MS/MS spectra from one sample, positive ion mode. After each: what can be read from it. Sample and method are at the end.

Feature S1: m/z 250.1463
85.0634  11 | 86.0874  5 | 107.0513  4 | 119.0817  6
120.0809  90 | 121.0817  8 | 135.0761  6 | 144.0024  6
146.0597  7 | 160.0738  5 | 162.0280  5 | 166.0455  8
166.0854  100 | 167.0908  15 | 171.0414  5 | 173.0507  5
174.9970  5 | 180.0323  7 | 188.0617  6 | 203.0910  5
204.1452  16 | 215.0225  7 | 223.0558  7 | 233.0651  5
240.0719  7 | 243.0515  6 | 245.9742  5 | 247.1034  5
Ion formula probably C14H20NO3+. A better scan would help confirm this. RT = 225 s.
Peak assignments: 85.0634 C5H9O+ | 107.0513 C7H7O+ | 120.0809 C8H10N+ | 146.0597 C9H8NO+ | 166.0854 C9H12NO2+

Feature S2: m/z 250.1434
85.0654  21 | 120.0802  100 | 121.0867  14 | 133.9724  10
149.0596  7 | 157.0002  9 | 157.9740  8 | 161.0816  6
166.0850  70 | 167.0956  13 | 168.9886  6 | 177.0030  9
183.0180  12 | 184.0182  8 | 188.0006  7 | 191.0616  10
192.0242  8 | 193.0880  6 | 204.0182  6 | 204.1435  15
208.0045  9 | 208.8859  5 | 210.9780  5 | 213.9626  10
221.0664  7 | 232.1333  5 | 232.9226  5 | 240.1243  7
Ion formula probably C14H20NO3+. Likely class: Carboxylic acids and derivatives. RT = 226 s.
Peak assignments: 85.0654 C5H9O+ | 120.0802 C8H10N+ | 121.0867 C5H13O3+ | 149.0596 C9H9O2+ | 193.0880 C11H13O3+ | 232.1333 C14H18NO2+

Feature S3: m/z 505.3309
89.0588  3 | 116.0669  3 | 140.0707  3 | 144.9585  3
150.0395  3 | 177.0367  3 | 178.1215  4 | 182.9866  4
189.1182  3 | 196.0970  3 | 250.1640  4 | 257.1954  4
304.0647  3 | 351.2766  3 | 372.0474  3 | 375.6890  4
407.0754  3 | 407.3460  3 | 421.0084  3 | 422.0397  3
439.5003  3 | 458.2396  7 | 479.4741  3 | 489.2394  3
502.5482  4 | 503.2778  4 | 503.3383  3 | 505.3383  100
Ion formula probably C24H50NaO9+. This ion alone may not settle the call. RT = 256 s

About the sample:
Source: Homo sapiens
Instrument: impact
This injection: method: C18 reverse phase, ESI positive, Maxis Impact HD; clinical group: healthy; material: feces; extract: ethanol-water (9:1); time: day 18
Project: Malawi Legume Study
